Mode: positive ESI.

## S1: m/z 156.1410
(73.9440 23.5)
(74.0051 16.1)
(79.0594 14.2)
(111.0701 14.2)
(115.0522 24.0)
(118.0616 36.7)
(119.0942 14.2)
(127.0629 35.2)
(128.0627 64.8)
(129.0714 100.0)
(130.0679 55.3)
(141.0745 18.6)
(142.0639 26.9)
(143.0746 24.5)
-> No confident formula. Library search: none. It comes off at 1.2 min.

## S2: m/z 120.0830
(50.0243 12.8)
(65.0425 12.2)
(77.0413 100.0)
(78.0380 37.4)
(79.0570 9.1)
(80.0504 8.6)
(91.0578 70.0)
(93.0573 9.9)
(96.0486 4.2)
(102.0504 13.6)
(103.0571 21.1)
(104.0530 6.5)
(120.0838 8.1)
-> Neutral losses: NH3 to 103.0571. Low-mass fragments fit 80.0504 C5H6N+. No confident formula. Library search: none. It comes off at 1.2 min.

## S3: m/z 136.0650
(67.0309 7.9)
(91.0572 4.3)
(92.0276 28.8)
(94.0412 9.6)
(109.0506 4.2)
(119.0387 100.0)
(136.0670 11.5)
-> Neutral losses: NH3 to 119.0387. Formula candidates: C4H11ClN3+ (score 0.10, explains 40%). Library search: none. It comes off at 1.2 min.

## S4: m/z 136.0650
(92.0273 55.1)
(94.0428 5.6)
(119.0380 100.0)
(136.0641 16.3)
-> Neutral losses: NH3 to 119.0380. Formula candidates: C4H11ClN3+ (score 0.10, explains 48%). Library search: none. It comes off at 1.2 min.

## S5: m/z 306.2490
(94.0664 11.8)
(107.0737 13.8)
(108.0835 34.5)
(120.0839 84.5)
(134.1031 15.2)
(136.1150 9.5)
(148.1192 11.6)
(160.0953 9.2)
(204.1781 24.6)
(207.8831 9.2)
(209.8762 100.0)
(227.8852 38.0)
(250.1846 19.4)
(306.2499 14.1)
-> Neutral losses: C4H8 to 250.1846. Low-mass fragments fit 94.0664 C6H8N+. No confident formula. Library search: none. It comes off at 1.2 min.

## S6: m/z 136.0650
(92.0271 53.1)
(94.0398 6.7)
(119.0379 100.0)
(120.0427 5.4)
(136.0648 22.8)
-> Neutral losses: NH3 to 119.0379. Formula candidates: C4H11ClN3+ (score 0.23, explains 52%). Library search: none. It comes off at 1.2 min.

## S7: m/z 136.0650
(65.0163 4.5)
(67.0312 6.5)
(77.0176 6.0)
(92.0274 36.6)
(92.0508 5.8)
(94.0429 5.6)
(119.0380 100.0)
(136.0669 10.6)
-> Neutral losses: NH3 to 119.0380. Low-mass fragments fit 92.0508 C6H6N+. Formula candidates: C4H11ClN3+ (score 0.21, explains 50%). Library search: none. It comes off at 1.2 min.

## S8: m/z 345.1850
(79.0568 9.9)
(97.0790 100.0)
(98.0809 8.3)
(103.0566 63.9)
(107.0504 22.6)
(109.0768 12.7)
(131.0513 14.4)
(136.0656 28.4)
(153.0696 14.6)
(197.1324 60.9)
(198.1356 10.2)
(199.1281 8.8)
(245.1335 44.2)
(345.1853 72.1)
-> Low-mass fragments fit 109.0768 C6H9N2+, 107.0504 C7H7O+. No confident formula. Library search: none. It comes off at 1.3 min.

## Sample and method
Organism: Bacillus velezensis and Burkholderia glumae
Instrument: Xevo G2 Q-Tof
Preparation in this study: Extracts from agar cultures analysed by LC-MS on a Xevo G2 Q-Tof, centroid data; three injections per sample.
Sample: setting: co-culture zone, B. velezensis side; treatment: co-culture with B. glumae
Data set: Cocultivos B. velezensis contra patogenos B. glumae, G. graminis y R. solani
Keywords: coculture
Accession: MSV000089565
